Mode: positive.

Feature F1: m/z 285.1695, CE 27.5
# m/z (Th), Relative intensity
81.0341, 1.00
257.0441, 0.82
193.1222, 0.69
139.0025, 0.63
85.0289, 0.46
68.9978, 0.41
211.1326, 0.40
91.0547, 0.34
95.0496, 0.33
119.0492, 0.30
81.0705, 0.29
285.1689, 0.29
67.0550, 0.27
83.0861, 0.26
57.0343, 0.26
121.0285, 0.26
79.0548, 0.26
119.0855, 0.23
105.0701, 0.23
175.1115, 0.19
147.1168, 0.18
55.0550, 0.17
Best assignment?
Likely formula C15H24O5 ([M+H]+, ion C15H25O5+).
Assigned peaks: m/z 285.1689 C15H25O5+ precursor; m/z 211.1326 C12H19O3+ (C3H6O2 lost); m/z 193.1222 C12H17O2+ (C3H8O3 lost); m/z 175.1115 C12H15O+; m/z 147.1168 C11H15+; m/z 121.0285 C7H5O2+; m/z 119.0855 C9H11+; m/z 119.0492 C8H7O+; m/z 105.0701 C8H9+; m/z 95.0496 C6H7O+; m/z 91.0547 C7H7+; m/z 85.0289 C4H5O2+; m/z 83.0861 C6H11+; m/z 81.0705 C6H9+; m/z 81.0341 C5H5O+; m/z 79.0548 C6H7+; m/z 68.9978 C3HO2+; m/z 67.0550 C5H7+; m/z 57.0343 C3H5O+; m/z 55.0550 C4H7+
Candidates for C15H24O5 [M+H]+, with the chance of each: 0.11 O=C(CCCCCCCc1ccco1)OCC(O)CO (in silico); 0.10 CCC=CCC1C(=O)CCC1CC(=O)OCC(O)CO; 0.79 something else

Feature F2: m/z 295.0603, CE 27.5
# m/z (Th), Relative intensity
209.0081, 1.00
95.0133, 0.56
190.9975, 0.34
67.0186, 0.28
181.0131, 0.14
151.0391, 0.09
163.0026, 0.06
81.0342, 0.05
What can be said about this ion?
The ion is C17H11O5+.
Assigned peaks: m/z 181.0131 C8H5O5+; m/z 95.0133 C5H3O2+; m/z 81.0342 C5H5O+; m/z 67.0186 C4H3O+

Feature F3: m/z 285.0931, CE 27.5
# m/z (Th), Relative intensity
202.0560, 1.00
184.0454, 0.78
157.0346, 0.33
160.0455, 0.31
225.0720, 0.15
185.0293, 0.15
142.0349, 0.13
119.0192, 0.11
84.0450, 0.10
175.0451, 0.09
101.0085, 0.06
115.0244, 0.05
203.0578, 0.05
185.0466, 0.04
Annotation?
Neutral losses: C2H4O2 to 225.0720. Fragments with one fitting formula: 84.0450 C4H6NO+.

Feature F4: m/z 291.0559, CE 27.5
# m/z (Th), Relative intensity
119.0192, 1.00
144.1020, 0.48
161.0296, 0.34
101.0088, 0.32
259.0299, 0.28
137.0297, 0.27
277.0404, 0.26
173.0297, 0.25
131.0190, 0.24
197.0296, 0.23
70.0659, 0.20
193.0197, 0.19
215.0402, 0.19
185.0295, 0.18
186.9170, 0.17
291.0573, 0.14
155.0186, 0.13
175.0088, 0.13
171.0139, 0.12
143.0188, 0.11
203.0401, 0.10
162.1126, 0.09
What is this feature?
Neutral losses: CH4O to 259.0299.

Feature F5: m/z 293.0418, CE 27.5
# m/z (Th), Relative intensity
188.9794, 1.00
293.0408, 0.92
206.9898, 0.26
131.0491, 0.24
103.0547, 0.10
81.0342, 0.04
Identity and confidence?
Ion formula probably C15H10NaO5+.
Assigned peaks: m/z 293.0408 C15H10NaO5+ precursor; m/z 131.0491 C9H7O+; m/z 103.0547 C8H7+; m/z 81.0342 C5H5O+

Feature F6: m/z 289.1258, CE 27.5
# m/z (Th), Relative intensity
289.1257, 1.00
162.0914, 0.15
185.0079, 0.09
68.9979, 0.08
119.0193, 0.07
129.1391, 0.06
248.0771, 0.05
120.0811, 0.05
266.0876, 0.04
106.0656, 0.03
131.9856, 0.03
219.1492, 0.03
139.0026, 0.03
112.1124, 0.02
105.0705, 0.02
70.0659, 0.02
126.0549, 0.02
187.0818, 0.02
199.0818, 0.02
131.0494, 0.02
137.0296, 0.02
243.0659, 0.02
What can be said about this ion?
Fragments with one fitting formula: 126.0549 C6H8NO2+, 120.0811 C8H10N+, 112.1124 C7H14N+, 106.0656 C7H8N+, 105.0705 C8H9+. Often a marker: 120.0811 (phenylalanine immonium); isomers are possible.

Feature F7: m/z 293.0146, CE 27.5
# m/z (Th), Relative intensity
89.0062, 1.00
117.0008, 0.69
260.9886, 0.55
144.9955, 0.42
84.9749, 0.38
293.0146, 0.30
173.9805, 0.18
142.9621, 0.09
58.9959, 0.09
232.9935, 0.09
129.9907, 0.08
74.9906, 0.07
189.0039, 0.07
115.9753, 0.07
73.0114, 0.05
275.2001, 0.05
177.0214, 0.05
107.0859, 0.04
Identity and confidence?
Ranked ion formulas (unconfirmed): C10H13O6S2+ (score 0.78, explains 87%). Top candidate: [M+H]+ of C10H12O6S2. Under C10H13O6S2+: fragments: 260.9886 C9H9O5S2+, 232.9935 C8H9O4S2+, 189.0039 C7H9O2S2+, 177.0214 C6H9O4S+, 144.9955 C5H5O3S+, 142.9621 C5H3OS2+, 117.0008 C4H5O2S+, 107.0859 C8H11+, 89.0062 C3H5OS+, 84.9749 C3HOS+, 74.9906 C2H3OS+, 73.0114 C3H5S+, 58.9959 C2H3S+. Neutral losses: CH4O to 260.9886.

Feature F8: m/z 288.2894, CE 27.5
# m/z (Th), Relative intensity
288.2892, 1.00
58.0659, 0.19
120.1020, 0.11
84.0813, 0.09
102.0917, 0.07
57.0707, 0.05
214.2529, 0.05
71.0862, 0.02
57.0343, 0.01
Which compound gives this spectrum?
Likely formula C17H38NO2 ([M]+, ion C17H38NO2+).
Assigned peaks: m/z 288.2892 C17H38NO2+ precursor; m/z 214.2529 C14H32N+ (C3H6O2 lost); m/z 120.1020 C5H14NO2+; m/z 102.0917 C5H12NO+; m/z 84.0813 C5H10N+; m/z 71.0862 C5H11+; m/z 58.0659 C3H8N+; m/z 57.0707 C4H9+; m/z 57.0343 C3H5O+
Candidates for C17H38NO2 [M]+, with the chance of each: 0.50 dodecyl-bis(2-hydroxyethyl)-methylazanium, CCCCCCCCCCCC[N+](C)(CCO)CCO; 0.06 2,3-dihydroxypropyl-dodecyl-dimethylazanium, CCCCCCCCCCCC[N+](C)(C)CC(O)CO; 0.44 something else

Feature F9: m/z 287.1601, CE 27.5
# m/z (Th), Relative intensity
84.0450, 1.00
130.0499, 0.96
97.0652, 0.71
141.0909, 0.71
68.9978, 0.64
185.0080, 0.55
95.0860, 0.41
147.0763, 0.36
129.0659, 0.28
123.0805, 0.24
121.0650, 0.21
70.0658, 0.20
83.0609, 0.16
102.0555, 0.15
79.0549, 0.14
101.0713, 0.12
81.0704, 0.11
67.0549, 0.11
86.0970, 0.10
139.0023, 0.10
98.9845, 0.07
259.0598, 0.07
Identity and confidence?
Likely formula C13H22N2O5 ([M+H]+, ion C13H23N2O5+).
Assigned peaks: m/z 147.0763 C5H11N2O3+; m/z 141.0909 C8H13O2+; m/z 130.0499 C5H8NO3+; m/z 129.0659 C5H9N2O2+; m/z 123.0805 C8H11O+; m/z 121.0650 C8H9O+; m/z 102.0555 C4H8NO2+; m/z 101.0713 C4H9N2O+; m/z 97.0652 C6H9O+; m/z 95.0860 C7H11+; m/z 86.0970 C5H12N+; m/z 84.0450 C4H6NO+; m/z 83.0609 C4H7N2+; m/z 81.0704 C6H9+; m/z 79.0549 C6H7+; m/z 70.0658 C4H8N+; m/z 68.9978 C3HO2+; m/z 67.0549 C5H7+
Candidates for C13H22N2O5 [M+H]+, with the chance of each: 0.43 5-amino-2-[3-(oxan-2-yl)propanoylamino]-5-oxopentanoic acid, NC(=O)CCC(NC(=O)CCC1CCCCO1)C(=O)O; 0.03 CC(=O)CCCCCC(=O)NC(CCC(N)=O)C(=O)O (in silico); 0.54 something else

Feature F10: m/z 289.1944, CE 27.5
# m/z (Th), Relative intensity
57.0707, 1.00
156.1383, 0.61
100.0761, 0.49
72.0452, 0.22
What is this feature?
Fragments with one fitting formula: 156.1383 C9H18NO+, 100.0761 C5H10NO+.

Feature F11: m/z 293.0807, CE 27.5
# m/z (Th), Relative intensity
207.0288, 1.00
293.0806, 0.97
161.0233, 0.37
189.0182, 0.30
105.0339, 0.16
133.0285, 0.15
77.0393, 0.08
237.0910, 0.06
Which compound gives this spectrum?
Likely formula C18H12O4 ([M+H]+, ion C18H13O4+).

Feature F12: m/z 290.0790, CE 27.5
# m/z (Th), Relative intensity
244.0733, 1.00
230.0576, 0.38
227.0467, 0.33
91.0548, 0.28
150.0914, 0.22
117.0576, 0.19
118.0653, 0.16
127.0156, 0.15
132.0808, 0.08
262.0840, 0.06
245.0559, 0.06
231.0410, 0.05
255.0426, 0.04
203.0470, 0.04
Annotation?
Likely formula C11H16NO6P ([M+H]+, ion C11H17NO6P+). Class: Carboxylic acids and derivatives.
Assigned peaks: m/z 262.0840 C10H17NO5P+ (CO lost); m/z 255.0426 C11H12O5P+ (H2O + NH3 lost); m/z 244.0733 C10H15NO4P+ (CH2O2 lost); m/z 230.0576 C9H13NO4P+ (C2H4O2 lost); m/z 227.0467 C10H12O4P+ (CH5NO2 lost); m/z 203.0470 C8H12O4P+ (C3H5NO2 lost); m/z 150.0914 C9H12NO+; m/z 132.0808 C9H10N+; m/z 127.0156 C2H8O4P+; m/z 118.0653 C8H8N+; m/z 117.0576 C8H7N+•; m/z 91.0548 C7H7+
Candidates for C11H16NO6P [M+H]+, with the chance of each: 0.29 2-amino-3-(4-dimethoxyphosphoryloxyphenyl)propanoic acid, COP(=O)(OC)Oc1ccc(CC(N)C(=O)O)cc1; 0.71 something else

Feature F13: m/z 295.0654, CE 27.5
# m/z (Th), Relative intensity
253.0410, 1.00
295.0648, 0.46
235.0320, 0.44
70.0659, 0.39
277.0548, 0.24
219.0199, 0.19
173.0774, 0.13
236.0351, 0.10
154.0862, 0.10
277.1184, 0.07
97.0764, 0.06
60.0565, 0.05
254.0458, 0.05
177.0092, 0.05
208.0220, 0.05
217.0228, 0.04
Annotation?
Neutral losses: H2O to 277.0548.

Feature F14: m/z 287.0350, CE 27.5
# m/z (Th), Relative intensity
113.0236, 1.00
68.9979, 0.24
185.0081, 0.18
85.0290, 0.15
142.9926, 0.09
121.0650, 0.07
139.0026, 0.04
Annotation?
Ion formula probably C8H16O7PS+.
Assigned peaks: m/z 142.9926 C2H8O3PS+; m/z 121.0650 C8H9O+; m/z 113.0236 C5H5O3+; m/z 85.0290 C4H5O2+; m/z 68.9979 C3HO2+
Candidates for C8H15O7PS [M+H]+, with the chance of each: 0.46 dimethyl 2-dimethoxyphosphorylsulfanylbutanedioate, COC(=O)CC(SP(=O)(OC)OC)C(=O)OC; 0.54 something else

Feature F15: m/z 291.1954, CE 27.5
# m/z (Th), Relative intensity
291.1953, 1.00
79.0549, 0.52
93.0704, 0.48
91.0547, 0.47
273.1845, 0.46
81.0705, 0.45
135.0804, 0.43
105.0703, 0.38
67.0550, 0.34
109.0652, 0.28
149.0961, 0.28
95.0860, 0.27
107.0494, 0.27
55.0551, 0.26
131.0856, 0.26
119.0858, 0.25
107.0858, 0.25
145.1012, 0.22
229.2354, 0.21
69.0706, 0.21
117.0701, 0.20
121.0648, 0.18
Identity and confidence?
Neutral losses: H2O to 273.1845. Fragments with one fitting formula: 149.0961 C10H13O+, 145.1012 C11H13+, 135.0804 C9H11O+, 131.0856 C10H11+, 121.0648 C8H9O+, 119.0858 C9H11+, 117.0701 C9H9+, 109.0652 C7H9O+, 107.0858 C8H11+, 107.0494 C7H7O+, 105.0703 C8H9+, 95.0860 C7H11+, 93.0704 C7H9+, 91.0547 C7H7+, 81.0705 C6H9+, 79.0549 C6H7+. Often a marker: 91.0547 (benzyl or tropylium); isomers are possible.

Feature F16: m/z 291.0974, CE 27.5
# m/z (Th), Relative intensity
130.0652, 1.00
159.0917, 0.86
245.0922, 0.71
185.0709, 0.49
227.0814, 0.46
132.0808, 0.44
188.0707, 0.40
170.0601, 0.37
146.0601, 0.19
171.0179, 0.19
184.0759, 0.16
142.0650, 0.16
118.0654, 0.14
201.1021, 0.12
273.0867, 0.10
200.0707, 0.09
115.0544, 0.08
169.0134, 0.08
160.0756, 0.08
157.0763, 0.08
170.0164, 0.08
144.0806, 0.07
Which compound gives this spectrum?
Tentatively Malonyltryptophan, O=C(O)CC(=O)NC(Cc1c[nH]c2ccccc12)C(=O)O (C14H14N2O5, [M+H]+). Class: Carboxylic acids and derivatives.
Assigned peaks: m/z 273.0867 C14H13N2O4+ (H2O lost); m/z 245.0922 C13H13N2O3+ (CH2O2 lost); m/z 227.0814 C13H11N2O2+ (CH2O2 + H2O lost); m/z 201.1021 C12H13N2O+ (C2H2O4 lost); m/z 200.0707 C12H10NO2+ (C2H5NO3 lost); m/z 188.0707 C11H10NO2+; m/z 185.0709 C11H9N2O+; m/z 184.0759 C12H10NO+; m/z 170.0601 C11H8NO+; m/z 169.0134 C7H5O5+; m/z 160.0756 C10H10NO+; m/z 159.0917 C10H11N2+; m/z 157.0763 C10H9N2+; m/z 146.0601 C9H8NO+; m/z 144.0806 C10H10N+; m/z 142.0650 C10H8N+; m/z 132.0808 C9H10N+; m/z 130.0652 C9H8N+; m/z 118.0654 C8H8N+; m/z 115.0544 C9H7+
Candidates for C14H14N2O5 [M+H]+, with the chance of each: 0.68 Malonyltryptophan, O=C(O)CC(=O)NC(Cc1c[nH]c2ccccc12)C(=O)O; 0.32 something else

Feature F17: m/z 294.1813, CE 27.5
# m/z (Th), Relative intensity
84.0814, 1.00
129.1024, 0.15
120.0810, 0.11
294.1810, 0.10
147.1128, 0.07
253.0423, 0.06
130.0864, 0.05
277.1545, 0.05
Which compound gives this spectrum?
[M+H]+ of C15H23N3O3; a weak lead is Lysylphenylalanine, NCCCCC(N)C(=O)NC(Cc1ccccc1)C(=O)O or something close to it. Class: Carboxylic acids and derivatives.
Assigned peaks: m/z 294.1810 C15H24N3O3+ precursor; m/z 277.1545 C15H21N2O3+ (NH3 lost); m/z 147.1128 C6H15N2O2+; m/z 130.0864 C6H12NO2+; m/z 129.1024 C6H13N2O+; m/z 120.0810 C8H10N+; m/z 84.0814 C5H10N+
Candidates for C15H23N3O3 [M+H]+, with the chance of each: 0.58 Lysylphenylalanine, NCCCCC(N)C(=O)NC(Cc1ccccc1)C(=O)O; 0.06 phenylalanyllysine, NCCCCC(NC(=O)C(N)Cc1ccccc1)C(=O)O; 0.36 something else

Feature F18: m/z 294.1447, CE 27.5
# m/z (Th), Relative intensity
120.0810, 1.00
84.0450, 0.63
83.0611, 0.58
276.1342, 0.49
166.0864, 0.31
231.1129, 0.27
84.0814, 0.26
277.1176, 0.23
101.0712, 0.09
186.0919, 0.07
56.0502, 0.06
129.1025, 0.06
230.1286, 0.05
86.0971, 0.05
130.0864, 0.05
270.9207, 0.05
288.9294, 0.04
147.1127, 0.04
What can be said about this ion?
[M+H]+ of C14H19N3O4; a weak lead is Gln-Phe, NC(=O)CCC(N)C(=O)NC(Cc1ccccc1)C(=O)O or something close to it. Class: Carboxylic acids and derivatives.
Assigned peaks: m/z 276.1342 C14H18N3O3+ (H2O lost); m/z 231.1129 C13H15N2O2+ (CH5NO2 lost); m/z 230.1286 C13H16N3O+ (CH2O2 + H2O lost); m/z 186.0919 C12H12NO+; m/z 166.0864 C9H12NO2+; m/z 147.1127 C6H15N2O2+; m/z 130.0864 C6H12NO2+; m/z 129.1025 C6H13N2O+; m/z 120.0810 C8H10N+; m/z 101.0712 C4H9N2O+; m/z 86.0971 C5H12N+; m/z 84.0814 C5H10N+; m/z 84.0450 C4H6NO+; m/z 83.0611 C4H7N2+; m/z 56.0502 C3H6N+
Candidates for C14H19N3O4 [M+H]+, with the chance of each: 0.69 Gln-Phe, NC(=O)CCC(N)C(=O)NC(Cc1ccccc1)C(=O)O; 0.31 something else

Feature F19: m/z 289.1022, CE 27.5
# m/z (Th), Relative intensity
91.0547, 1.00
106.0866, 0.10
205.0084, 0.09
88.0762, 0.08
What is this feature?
Tentatively Iprobenfos, CC(C)OP(=O)(OC(C)C)SCc1ccccc1 (C13H21O3PS, [M+H]+).
Assigned peaks: m/z 205.0084 C7H10O3PS+ (C6H12 lost); m/z 91.0547 C7H7+
Candidates for C13H21O3PS [M+H]+, with the chance of each: 0.69 Iprobenfos, CC(C)OP(=O)(OC(C)C)SCc1ccccc1; 0.04 CC(C)OP(=O)(OCc1ccccc1)SC(C)C; 0.04 dipropoxyphosphorylsulfanylmethylbenzene, CCCOP(=O)(OCCC)SCc1ccccc1; 0.23 something else

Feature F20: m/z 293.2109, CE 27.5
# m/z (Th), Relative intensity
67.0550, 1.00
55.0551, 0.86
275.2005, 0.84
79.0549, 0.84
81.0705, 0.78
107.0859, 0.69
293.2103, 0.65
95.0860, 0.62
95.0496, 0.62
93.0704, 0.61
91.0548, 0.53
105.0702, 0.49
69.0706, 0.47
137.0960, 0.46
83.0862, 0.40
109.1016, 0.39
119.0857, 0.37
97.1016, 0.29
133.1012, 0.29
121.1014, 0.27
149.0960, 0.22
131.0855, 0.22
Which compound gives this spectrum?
Likely formula C18H28O3 ([M+H]+, ion C18H29O3+).
Assigned peaks: m/z 293.2103 C18H29O3+ precursor; m/z 275.2005 C18H27O2+ (H2O lost); m/z 149.0960 C10H13O+; m/z 137.0960 C9H13O+; m/z 133.1012 C10H13+; m/z 131.0855 C10H11+; m/z 121.1014 C9H13+; m/z 119.0857 C9H11+; m/z 109.1016 C8H13+; m/z 107.0859 C8H11+; m/z 105.0702 C8H9+; m/z 97.1016 C7H13+; m/z 95.0860 C7H11+; m/z 95.0496 C6H7O+; m/z 93.0704 C7H9+; m/z 91.0548 C7H7+; m/z 83.0862 C6H11+; m/z 81.0705 C6H9+; m/z 79.0549 C6H7+; m/z 69.0706 C5H9+; m/z 67.0550 C5H7+; m/z 55.0551 C4H7+

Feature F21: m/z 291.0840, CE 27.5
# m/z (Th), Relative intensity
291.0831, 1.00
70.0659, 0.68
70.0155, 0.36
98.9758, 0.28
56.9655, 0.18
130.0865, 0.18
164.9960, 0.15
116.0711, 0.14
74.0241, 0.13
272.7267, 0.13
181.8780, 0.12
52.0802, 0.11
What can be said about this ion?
Fragments with one fitting formula: 130.0865 C6H12NO2+, 116.0711 C5H10NO2+, 74.0241 C2H4NO2+.

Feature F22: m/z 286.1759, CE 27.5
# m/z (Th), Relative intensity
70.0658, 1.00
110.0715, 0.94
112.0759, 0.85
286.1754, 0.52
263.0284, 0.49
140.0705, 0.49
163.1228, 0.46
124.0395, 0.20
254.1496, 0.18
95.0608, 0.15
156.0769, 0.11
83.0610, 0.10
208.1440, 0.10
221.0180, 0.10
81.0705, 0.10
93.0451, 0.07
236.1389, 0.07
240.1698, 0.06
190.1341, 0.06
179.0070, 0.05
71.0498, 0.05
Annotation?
Ion formula probably C13H24N3O4+.
Assigned peaks: m/z 286.1754 C13H24N3O4+ precursor; m/z 254.1496 C12H20N3O3+ (CH4O lost); m/z 236.1389 C12H18N3O2+ (CH6O2 lost); m/z 208.1440 C11H18N3O+ (C2H6O3 lost); m/z 190.1341 C11H16N3+ (C2H8O4 lost); m/z 163.1228 C10H15N2+; m/z 156.0769 C6H10N3O2+; m/z 140.0705 C7H10NO2+; m/z 124.0395 C6H6NO2+; m/z 112.0759 C6H10NO+; m/z 110.0715 C5H8N3+; m/z 95.0608 C5H7N2+; m/z 93.0451 C5H5N2+; m/z 83.0610 C4H7N2+; m/z 81.0705 C6H9+; m/z 71.0498 C4H7O+; m/z 70.0658 C4H8N+

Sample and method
Species named by the depositors: Scutellaria barbata
Mass spectrometer: Q Exactive
Project: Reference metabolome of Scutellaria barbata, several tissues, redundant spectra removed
